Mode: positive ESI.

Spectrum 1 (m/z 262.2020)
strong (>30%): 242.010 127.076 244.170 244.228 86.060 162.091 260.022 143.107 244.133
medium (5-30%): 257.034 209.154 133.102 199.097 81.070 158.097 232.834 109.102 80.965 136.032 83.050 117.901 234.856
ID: Best ion formula, uncertain: C13H28NO4+. A better scan would help confirm this. Observed at 155 s.

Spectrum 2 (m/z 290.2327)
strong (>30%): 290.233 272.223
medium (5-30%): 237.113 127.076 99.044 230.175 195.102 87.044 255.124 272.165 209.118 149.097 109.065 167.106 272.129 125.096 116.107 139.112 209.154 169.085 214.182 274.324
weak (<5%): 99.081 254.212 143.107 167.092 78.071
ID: Tentatively N-Nonyldeoxynojirimycin, CCCCCCCCCN1CC(O)C(O)C(O)C1CO (C15H31NO4, [M+H]+). Confidence 0.58. Observed at 155 s.
Peaks: m/z 87.044 C4H7O2+; m/z 99.044 C5H7O2+; m/z 99.081 C6H11O+; m/z 109.065 C7H9O+; m/z 116.107 C6H14NO+; m/z 127.076 C7H11O2+; m/z 139.112 C9H15O+; m/z 143.107 C8H15O2+; m/z 149.097 C10H13O+; m/z 209.154 C13H21O2+ (loss of C2H11NO2); m/z 230.175 C12H24NO3+ (loss of C3H8O); m/z 254.212 C15H28NO2+ (loss of 2 H2O); m/z 272.223 C15H30NO3+ (loss of H2O); m/z 290.233 C15H32NO4+ (precursor)
Candidates for C15H31NO4 [M+H]+, with the chance of each: N-Nonyldeoxynojirimycin, CCCCCCCCCN1CC(O)C(O)C(O)C1CO, p=58%; 2-(hydroxymethyl)-6-nonylpiperidine-3,4,5-triol, CCCCCCCCCC1NC(CO)C(O)C(O)C1O, p=7%; CCCCCCCCCC(O)C1NC(CO)C(O)C1O, p=5%; other, p=30%

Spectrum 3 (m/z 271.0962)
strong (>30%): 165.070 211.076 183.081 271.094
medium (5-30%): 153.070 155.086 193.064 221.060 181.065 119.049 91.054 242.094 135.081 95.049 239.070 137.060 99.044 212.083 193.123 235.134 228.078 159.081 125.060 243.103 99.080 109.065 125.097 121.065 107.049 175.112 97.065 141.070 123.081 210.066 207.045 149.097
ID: Tentatively COc1cc(C=Cc2ccc(O)c(C=O)c2)ccc1O or a related isomer (C16H14O4, [M+H]+). Confidence 0.50. Observed at 156 s.
Peaks: m/z 91.054 C7H7+; m/z 95.049 C6H7O+; m/z 97.065 C6H9O+; m/z 99.044 C5H7O2+; m/z 107.049 C7H7O+; m/z 109.065 C7H9O+; m/z 119.049 C8H7O+; m/z 121.065 C8H9O+; m/z 125.060 C7H9O2+; m/z 135.081 C9H11O+; m/z 137.060 C8H9O2+; m/z 141.070 C11H9+; m/z 153.070 C12H9+; m/z 155.086 C12H11+; m/z 159.081 C11H11O+; m/z 165.070 C13H9+; m/z 181.065 C13H9O+ (loss of C3H6O3); m/z 183.081 C13H11O+ (loss of C3H4O3); m/z 211.076 C14H11O2+ (loss of C2H4O2); m/z 221.060 C15H9O2+ (loss of CH6O2); m/z 239.070 C15H11O3+ (loss of CH4O); m/z 242.094 C15H14O3+•; m/z 243.103 C15H15O3+ (loss of CO); m/z 271.094 C16H15O4+ (precursor)
Candidates for C16H14O4 [M+H]+, with the chance of each: COc1cc(C=Cc2ccc(O)c(C=O)c2)ccc1O, p=12%; COc1cc(C=Cc2ccc(O)cc2)cc(C=O)c1O (in silico), p=5%; other, p=83%

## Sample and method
Study organism: Homo sapiens
Instrument: Q Exactive
Run details: extract: ethanol; material: surface swab; setting: house
Study: Homechem LCMS data
Accession: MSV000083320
